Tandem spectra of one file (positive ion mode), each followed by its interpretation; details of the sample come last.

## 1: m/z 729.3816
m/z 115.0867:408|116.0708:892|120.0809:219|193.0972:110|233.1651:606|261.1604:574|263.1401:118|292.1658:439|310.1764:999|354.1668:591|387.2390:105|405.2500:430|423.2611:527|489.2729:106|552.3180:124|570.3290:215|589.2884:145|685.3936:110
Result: Losses from the precursor: CO2 to 685.3936. By mass alone: 116.0708 C5H10NO2+, 115.0867 C5H11N2O+. No formula scored well. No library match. Observed at 5.0 min.

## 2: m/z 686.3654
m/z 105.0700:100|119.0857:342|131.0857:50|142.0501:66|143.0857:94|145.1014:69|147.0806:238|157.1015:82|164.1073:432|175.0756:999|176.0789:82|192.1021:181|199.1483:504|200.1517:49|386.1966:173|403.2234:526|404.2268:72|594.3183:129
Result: Best ion formula, uncertain: C36H52N3O10+. Observed at 5.0 min.
Peak formulas, by exact mass: m/z 594.3183 C33H44N3O7+ loss of C3H8O3; m/z 403.2234 C22H31N2O5+; m/z 386.1966 C22H28NO5+; m/z 199.1483 C15H19+; m/z 192.1021 C11H14NO2+; m/z 175.0756 C11H11O2+; m/z 164.1073 C10H14NO+; m/z 157.1015 C12H13+; m/z 147.0806 C10H11O+; m/z 145.1014 C11H13+; m/z 143.0857 C11H11+; m/z 142.0501 C6H8NO3+; m/z 131.0857 C10H11+; m/z 119.0857 C9H11+; m/z 105.0700 C8H9+

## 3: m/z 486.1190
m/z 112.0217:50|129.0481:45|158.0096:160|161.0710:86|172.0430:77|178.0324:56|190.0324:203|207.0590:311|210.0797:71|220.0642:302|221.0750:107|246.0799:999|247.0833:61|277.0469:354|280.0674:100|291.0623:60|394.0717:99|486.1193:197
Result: No formula scored well. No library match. Observed at 5.0 min.

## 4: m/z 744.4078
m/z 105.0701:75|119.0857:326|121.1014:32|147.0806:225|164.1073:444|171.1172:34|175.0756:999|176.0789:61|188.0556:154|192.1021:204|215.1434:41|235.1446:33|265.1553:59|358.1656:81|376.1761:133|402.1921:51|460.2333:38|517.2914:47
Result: By mass alone: 164.1073 C10H14NO+, 119.0857 C9H11+, 105.0701 C8H9+. No formula scored well. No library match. Observed at 5.1 min.

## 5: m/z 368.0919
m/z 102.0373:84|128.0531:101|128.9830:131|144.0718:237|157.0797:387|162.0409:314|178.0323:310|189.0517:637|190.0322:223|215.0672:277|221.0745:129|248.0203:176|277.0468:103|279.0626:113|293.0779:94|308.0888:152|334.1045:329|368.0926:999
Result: Losses from the precursor: H2S to 334.1045. By mass alone: 162.0409 C6H4N5O+. No formula scored well. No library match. Observed at 5.2 min.

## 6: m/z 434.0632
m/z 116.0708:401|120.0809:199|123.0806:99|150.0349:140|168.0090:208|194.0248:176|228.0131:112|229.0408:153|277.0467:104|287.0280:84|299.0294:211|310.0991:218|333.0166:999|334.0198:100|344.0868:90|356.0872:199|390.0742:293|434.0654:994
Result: Ion C17H21N3NaO3S3+, likely [M+Na]+ of C17H21N3O3S3; structure open. Class: Carboxylic acids and derivatives. This ion alone may not settle the call. Observed at 5.3 min.
Peak formulas, by exact mass: m/z 434.0654 C17H21N3NaO3S3+ precursor; m/z 390.0742 C16H21N3NaOS3+ loss of CO2; m/z 356.0872 C16H19N3NaOS2+ loss of CH2O2S; m/z 344.0868 C15H19N3NaOS2+ loss of C2H2O2S; m/z 333.0166 C13H14N2NaOS3+; m/z 310.0991 C15H17N3NaOS+; m/z 299.0294 C13H12N2NaOS2+; m/z 287.0280 C12H12N2NaOS2+; m/z 228.0131 C7H11NNaO2S2+; m/z 194.0248 C7H9NNaO2S+; m/z 123.0806 C8H11O+; m/z 116.0708 C5H10NO2+

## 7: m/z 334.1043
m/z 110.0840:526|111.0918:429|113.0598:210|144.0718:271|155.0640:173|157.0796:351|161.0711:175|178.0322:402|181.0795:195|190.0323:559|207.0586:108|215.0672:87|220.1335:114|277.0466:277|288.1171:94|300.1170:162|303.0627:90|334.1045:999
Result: Losses from the precursor: CH5N to 303.0627, H2S to 300.1170. Tentative formulas, best first: C16H20N3OS2+, score 0.62. Top candidate: [M+H]+ of C16H19N3OS2. If C16H20N3OS2+: fragment formulas: 303.0627 C15H15N2OS2+, 300.1170 C16H18N3OS+, 288.1171 C15H18N3OS+, 277.0466 C13H13N2OS2+, 215.0672 C9H15N2S2+, 207.0586 C10H11N2OS+, 190.0323 C10H8NOS+, 181.0795 C9H13N2S+, 178.0322 C9H8NOS+, 161.0711 C9H9N2O+, 157.0796 C7H13N2S+, 155.0640 C7H11N2S+, 111.0918 C6H11N2+. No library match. Observed at 5.3 min.

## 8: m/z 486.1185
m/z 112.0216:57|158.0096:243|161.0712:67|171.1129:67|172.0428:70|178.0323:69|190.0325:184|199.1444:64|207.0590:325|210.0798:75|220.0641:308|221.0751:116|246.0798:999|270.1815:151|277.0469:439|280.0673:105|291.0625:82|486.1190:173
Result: By mass alone: 171.1129 C8H15N2O2+. Tentative formulas, best first: C19H24N3O10S+, score 0.22. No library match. Observed at 5.4 min.

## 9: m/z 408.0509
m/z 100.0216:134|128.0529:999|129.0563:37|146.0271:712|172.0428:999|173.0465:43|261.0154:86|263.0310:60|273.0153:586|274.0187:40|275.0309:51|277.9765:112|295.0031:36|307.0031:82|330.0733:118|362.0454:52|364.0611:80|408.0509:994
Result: Tentative formulas, best first: C16H14N3O8S+, score 0.23. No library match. Observed at 5.4 min.

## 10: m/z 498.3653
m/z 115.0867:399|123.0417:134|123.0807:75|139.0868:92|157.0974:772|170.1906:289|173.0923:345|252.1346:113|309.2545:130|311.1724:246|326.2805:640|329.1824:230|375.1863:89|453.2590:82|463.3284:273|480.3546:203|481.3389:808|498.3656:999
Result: Best ion formula, uncertain: C25H48N5O5+. Observed at 5.5 min.
Peak formulas, by exact mass: m/z 498.3656 C25H48N5O5+ precursor; m/z 481.3389 C25H45N4O5+ loss of NH3; m/z 480.3546 C25H46N5O4+ loss of H2O; m/z 463.3284 C25H43N4O4+ loss of H2O + NH3; m/z 329.1824 C14H25N4O5+; m/z 326.2805 C18H36N3O2+; m/z 311.1724 C14H23N4O4+; m/z 309.2545 C18H33N2O2+; m/z 252.1346 C12H18N3O3+; m/z 173.0923 C7H13N2O3+; m/z 170.1906 C11H24N+; m/z 157.0974 C7H13N2O2+; m/z 139.0868 C7H11N2O+; m/z 123.0807 C8H11O+; m/z 115.0867 C5H11N2O+

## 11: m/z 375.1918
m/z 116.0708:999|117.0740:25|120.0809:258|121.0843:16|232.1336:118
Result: Ion C20H27N2O5+, likely [M+H]+ of C20H26N2O5; structure open. Class: Carboxylic acids and derivatives. Observed at 5.5 min.
Chance of each structure for C20H26N2O5 [M+H]+: CC(C)CC(=O)C(=O)NC(Cc1ccccc1)C(=O)N1CCCC1C(=O)O (in silico) 0.07; CCC(C)C(=O)C(=O)NC(Cc1ccccc1)C(=O)N1CCCC1C(=O)O (in silico) 0.05; something else 0.88
Peak formulas, by exact mass: m/z 232.1336 C14H18NO2+; m/z 116.0708 C5H10NO2+

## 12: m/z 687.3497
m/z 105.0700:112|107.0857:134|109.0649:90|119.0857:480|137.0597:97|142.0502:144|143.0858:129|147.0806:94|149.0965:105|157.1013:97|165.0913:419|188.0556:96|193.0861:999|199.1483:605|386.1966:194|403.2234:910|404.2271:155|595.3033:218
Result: By mass alone: 157.1013 C12H13+, 149.0965 C10H13O+, 143.0858 C11H11+, 142.0502 C6H8NO3+, 119.0857 C9H11+, 109.0649 C7H9O+, 107.0857 C8H11+, 105.0700 C8H9+. Tentative formulas, best first: C36H51N2O11+, score 0.24. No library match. Observed at 5.6 min.

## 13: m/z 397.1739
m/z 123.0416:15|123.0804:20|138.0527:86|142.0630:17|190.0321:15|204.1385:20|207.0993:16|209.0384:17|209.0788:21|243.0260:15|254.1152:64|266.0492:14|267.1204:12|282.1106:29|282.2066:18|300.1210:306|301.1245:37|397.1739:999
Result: Best ion formula, uncertain: C20H26N2NaO5+. Class: Carboxylic acids and derivatives. Observed at 5.6 min.
Chance of each structure for C20H26N2O5 [M+Na]+: CC(C)CC(=O)C(=O)NC(Cc1ccccc1)C(=O)N1CCCC1C(=O)O (in silico) 0.05; CC(C)CC(NC(=O)C(=O)Cc1ccccc1)C(=O)N1CCCC1C(=O)O (in silico) 0.03; CCC(C)C(=O)C(=O)NC(Cc1ccccc1)C(=O)N1CCCC1C(=O)O (in silico) 0.03; something else 0.89
Peak formulas, by exact mass: m/z 397.1739 C20H26N2NaO5+ precursor; m/z 300.1210 C15H19NNaO4+ loss of C5H7NO; m/z 282.1106 C15H17NNaO3+; m/z 254.1152 C14H17NNaO2+; m/z 243.0260 C11H8NaO5+; m/z 209.0788 C9H14NaO4+; m/z 207.0993 C10H16NaO3+; m/z 204.1385 C13H18NO+; m/z 142.0630 C8H9NNa+; m/z 138.0527 C5H9NNaO2+; m/z 123.0804 C8H11O+; m/z 123.0416 C5H8NaO2+

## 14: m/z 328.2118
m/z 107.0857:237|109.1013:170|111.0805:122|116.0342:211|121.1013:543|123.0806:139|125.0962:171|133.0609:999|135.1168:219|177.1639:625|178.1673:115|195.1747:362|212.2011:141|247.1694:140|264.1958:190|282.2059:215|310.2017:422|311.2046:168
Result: Composition C17H30NO5+; not identified further. Observed at 5.7 min.
Peak formulas, by exact mass: m/z 310.2017 C17H28NO4+ loss of H2O; m/z 282.2059 C16H28NO3+ loss of CH2O2; m/z 264.1958 C16H26NO2+ loss of CH2O2 + H2O; m/z 247.1694 C16H23O2+ loss of CH7NO3; m/z 212.2011 C13H26NO+; m/z 195.1747 C13H23O+; m/z 177.1639 C13H21+; m/z 135.1168 C10H15+; m/z 125.0962 C8H13O+; m/z 123.0806 C8H11O+; m/z 121.1013 C9H13+; m/z 116.0342 C4H6NO3+; m/z 111.0805 C7H11O+; m/z 109.1013 C8H13+; m/z 107.0857 C8H11+

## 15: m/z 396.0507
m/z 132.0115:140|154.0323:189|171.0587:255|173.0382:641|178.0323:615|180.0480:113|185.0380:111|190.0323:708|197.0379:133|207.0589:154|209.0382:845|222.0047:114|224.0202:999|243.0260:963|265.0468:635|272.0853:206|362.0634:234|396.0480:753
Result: Losses from the precursor: H2S to 362.0634. No formula scored well. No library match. Observed at 5.8 min.

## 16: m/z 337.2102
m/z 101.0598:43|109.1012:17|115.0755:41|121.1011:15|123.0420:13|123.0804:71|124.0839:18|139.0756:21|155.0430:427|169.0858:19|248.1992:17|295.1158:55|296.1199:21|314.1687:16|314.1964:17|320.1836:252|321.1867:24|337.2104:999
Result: [M+Na]+ of C16H30N2O4; probably Asn-C12:0, CCCCCCCCCCCC(=O)NC(CC(N)=O)C(=O)O or a near isomer. Class: Carboxylic acids and derivatives. Observed at 6.1 min.
Chance of each structure for C16H30N2O4 [M+Na]+: Asn-C12:0, CCCCCCCCCCCC(=O)NC(CC(N)=O)C(=O)O 0.16; something else 0.84
Peak formulas, by exact mass: m/z 337.2104 C16H30N2NaO4+ precursor; m/z 320.1836 C16H27NNaO4+ loss of NH3; m/z 169.0858 C9H13O3+; m/z 155.0430 C4H8N2NaO3+; m/z 139.0756 C8H11O2+; m/z 123.0804 C8H11O+; m/z 115.0755 C6H11O2+; m/z 101.0598 C5H9O2+

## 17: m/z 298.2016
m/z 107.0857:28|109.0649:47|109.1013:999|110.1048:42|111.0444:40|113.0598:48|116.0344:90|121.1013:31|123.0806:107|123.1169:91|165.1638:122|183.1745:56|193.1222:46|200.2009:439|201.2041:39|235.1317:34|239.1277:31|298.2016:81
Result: Ion C16H28NO4+, likely [M+H]+ of C16H27NO4; structure open. Observed at 6.1 min.
Peak formulas, by exact mass: m/z 298.2016 C16H28NO4+ precursor; m/z 200.2009 C12H26NO+ loss of C4H2O3; m/z 193.1222 C12H17O2+; m/z 183.1745 C12H23O+; m/z 165.1638 C12H21+; m/z 123.1169 C9H15+; m/z 123.0806 C8H11O+; m/z 116.0344 C4H6NO3+; m/z 113.0598 C6H9O2+; m/z 111.0444 C6H7O2+; m/z 109.1013 C8H13+; m/z 109.0649 C7H9O+

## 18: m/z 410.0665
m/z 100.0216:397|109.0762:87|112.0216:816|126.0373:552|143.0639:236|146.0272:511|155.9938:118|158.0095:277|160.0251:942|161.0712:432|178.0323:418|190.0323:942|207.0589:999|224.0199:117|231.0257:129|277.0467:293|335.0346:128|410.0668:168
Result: Losses from the precursor: C2H5NO2 to 335.0346. By mass alone: 109.0762 C6H9N2+. No formula scored well. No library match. Observed at 6.1 min.

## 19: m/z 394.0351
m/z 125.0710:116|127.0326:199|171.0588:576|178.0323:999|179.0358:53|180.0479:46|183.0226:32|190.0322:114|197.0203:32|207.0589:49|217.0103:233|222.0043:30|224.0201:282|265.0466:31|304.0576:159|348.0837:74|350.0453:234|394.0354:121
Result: Ion C16H16N3O3S3+, likely [M+H]+ of C16H15N3O3S3; structure open. Observed at 6.3 min.
Peak formulas, by exact mass: m/z 394.0354 C16H16N3O3S3+ precursor; m/z 350.0453 C15H16N3OS3+ loss of CO2; m/z 304.0576 C14H14N3OS2+ loss of C2H2O2S; m/z 224.0201 C10H10NOS2+; m/z 207.0589 C10H11N2OS+; m/z 190.0322 C10H8NOS+; m/z 180.0479 C9H10NOS+; m/z 178.0323 C9H8NOS+; m/z 171.0588 C7H11N2OS+; m/z 127.0326 C5H7N2S+; m/z 125.0710 C6H9N2O+

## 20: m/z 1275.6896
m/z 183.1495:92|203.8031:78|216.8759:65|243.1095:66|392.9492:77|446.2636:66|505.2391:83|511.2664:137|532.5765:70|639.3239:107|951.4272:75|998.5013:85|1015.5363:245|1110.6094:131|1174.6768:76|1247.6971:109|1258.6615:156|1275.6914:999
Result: Losses from the precursor: NH3 to 1258.6615, CO to 1247.6971. No formula scored well. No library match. Observed at 6.4 min.

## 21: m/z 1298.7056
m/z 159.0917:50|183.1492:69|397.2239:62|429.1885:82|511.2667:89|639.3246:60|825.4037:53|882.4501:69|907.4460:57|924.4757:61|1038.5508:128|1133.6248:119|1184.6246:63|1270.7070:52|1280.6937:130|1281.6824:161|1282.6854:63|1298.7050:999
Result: Tentatively Streptocidin C, CC(C)CC1NC(=O)C(CCCN)NC(=O)C(C(C)C)NC(=O)C(Cc2c[nH]c3ccccc23)NC(=O)C(CCC(N)=O)NC(=O)C(CC(N)=O)NC(=O)C(Cc2c[nH]c3ccccc23)NC(=O)C(CC(C)C)NC(=O)C2CCCN2C(=O)C(Cc2ccccc2)NC1=O or a related isomer (C67H91N15O12, [M+H]+). Class: Carboxylic acids and derivatives. Observed at 6.6 min.
Chance of each structure for C67H91N15O12 [M+H]+: Streptocidin C, CC(C)CC1NC(=O)C(CCCN)NC(=O)C(C(C)C)NC(=O)C(Cc2c[nH]c3ccccc23)NC(=O)C(CCC(N)=O)NC(=O)C(CC(N)=O)NC(=O)C(Cc2c[nH]c3ccccc23)NC(=O)C(CC(C)C)NC(=O)C2CCCN2C(=O)C(Cc2ccccc2)NC1=O 0.16; something else 0.84
Peak formulas, by exact mass: m/z 1298.7050 C67H92N15O12+ precursor; m/z 1281.6824 C67H89N14O12+ loss of NH3; m/z 1280.6937 C67H90N15O11+ loss of H2O; m/z 1270.7070 C66H92N15O11+ loss of CO; m/z 1184.6246 C62H82N13O11+; m/z 183.1492 C10H19N2O+; m/z 159.0917 C10H11N2+

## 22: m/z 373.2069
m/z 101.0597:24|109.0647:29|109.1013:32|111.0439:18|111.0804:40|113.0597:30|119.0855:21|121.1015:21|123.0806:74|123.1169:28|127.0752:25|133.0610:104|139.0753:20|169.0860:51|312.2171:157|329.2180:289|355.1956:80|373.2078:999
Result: Losses from the precursor: H2O to 355.1956, CO2 to 329.2180. By mass alone: 127.0752 C7H11O2+, 123.1169 C9H15+, 123.0806 C8H11O+, 121.1015 C9H13+, 119.0855 C9H11+, 113.0597 C6H9O2+, 111.0804 C7H11O+, 111.0439 C6H7O2+, 109.1013 C8H13+, 109.0647 C7H9O+, 101.0597 C5H9O2+. Tentative formulas, best first: C16H29N4O6+, score 0.43. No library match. Observed at 6.6 min.

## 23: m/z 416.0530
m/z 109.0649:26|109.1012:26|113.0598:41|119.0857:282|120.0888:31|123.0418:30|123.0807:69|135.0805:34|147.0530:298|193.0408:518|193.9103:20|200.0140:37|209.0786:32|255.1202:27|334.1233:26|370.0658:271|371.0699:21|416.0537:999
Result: By mass alone: 135.0805 C9H11O+, 123.0807 C8H11O+, 119.0857 C9H11+, 113.0598 C6H9O2+, 109.1012 C8H13+, 109.0649 C7H9O+. Tentative formulas, best first: C16H13F3N3O5S+, score 0.22. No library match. Observed at 6.7 min.

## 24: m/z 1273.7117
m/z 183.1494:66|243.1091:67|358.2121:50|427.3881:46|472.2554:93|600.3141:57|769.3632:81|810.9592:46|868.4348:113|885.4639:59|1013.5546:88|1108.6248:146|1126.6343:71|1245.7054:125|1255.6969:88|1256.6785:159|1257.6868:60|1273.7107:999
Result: Best ion formula, uncertain: C66H93N14O12+. Class: Carboxylic acids and derivatives. Observed at 6.8 min.
Peak formulas, by exact mass: m/z 1273.7107 C66H93N14O12+ precursor; m/z 1257.6868 C66H91N13O12+•; m/z 1255.6969 C66H91N14O11+ loss of H2O; m/z 427.3881 C21H47N8O+; m/z 358.2121 C20H28N3O3+; m/z 243.1091 C9H15N4O4+; m/z 183.1494 C10H19N2O+

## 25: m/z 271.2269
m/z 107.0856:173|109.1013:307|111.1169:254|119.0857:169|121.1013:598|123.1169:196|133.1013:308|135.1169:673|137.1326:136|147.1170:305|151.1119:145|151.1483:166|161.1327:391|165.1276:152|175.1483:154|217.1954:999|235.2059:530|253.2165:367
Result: Ion C16H31O3+, likely [M+H]+ of C16H30O3; structure open. Class: Fatty Acyls. Observed at 6.9 min.
Peak formulas, by exact mass: m/z 253.2165 C16H29O2+ loss of H2O; m/z 235.2059 C16H27O+ loss of 2 H2O; m/z 217.1954 C16H25+ loss of 3 H2O; m/z 175.1483 C13H19+ loss of C3H12O3; m/z 151.1483 C11H19+; m/z 147.1170 C11H15+; m/z 137.1326 C10H17+; m/z 135.1169 C10H15+; m/z 133.1013 C10H13+; m/z 123.1169 C9H15+; m/z 121.1013 C9H13+; m/z 119.0857 C9H11+; m/z 111.1169 C8H15+; m/z 109.1013 C8H13+; m/z 107.0856 C8H11+

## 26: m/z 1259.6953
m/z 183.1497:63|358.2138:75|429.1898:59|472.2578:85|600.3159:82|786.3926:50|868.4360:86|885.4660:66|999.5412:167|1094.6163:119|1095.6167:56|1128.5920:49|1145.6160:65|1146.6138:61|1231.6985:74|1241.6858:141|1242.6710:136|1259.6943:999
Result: Tentatively Streptocidin D, CC(C)CC1NC(=O)C(CCCN)NC(=O)C(C(C)C)NC(=O)C(Cc2c[nH]c3ccccc23)NC(=O)C(CCC(N)=O)NC(=O)C(CC(N)=O)NC(=O)C(Cc2ccccc2)NC(=O)C(CC(C)C)NC(=O)C2CCCN2C(=O)C(Cc2ccccc2)NC1=O or a related isomer (C65H90N14O12, [M+H]+). Class: Carboxylic acids and derivatives. Observed at 6.9 min.
Peak formulas, by exact mass: m/z 1259.6943 C65H91N14O12+ precursor; m/z 1242.6710 C65H88N13O12+ loss of NH3; m/z 1241.6858 C65H89N14O11+ loss of H2O; m/z 1231.6985 C64H91N14O11+ loss of CO; m/z 1145.6160 C60H81N12O11+; m/z 358.2138 C20H28N3O3+; m/z 183.1497 C10H19N2O+

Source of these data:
Sample origin: Brevibacillus sp. BC25
MS platform: Q Exactive
Study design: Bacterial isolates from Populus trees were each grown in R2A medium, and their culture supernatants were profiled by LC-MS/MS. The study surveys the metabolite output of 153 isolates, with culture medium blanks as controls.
Material: culture supernatant
Medium: R2A
Extract: methanol-water (1:1)
Method: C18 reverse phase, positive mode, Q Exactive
Strain: Brevibacillus sp. BC25
Title: Populus trees 153 microbial isolates
Tags: Populus tree, Plant-microbiome
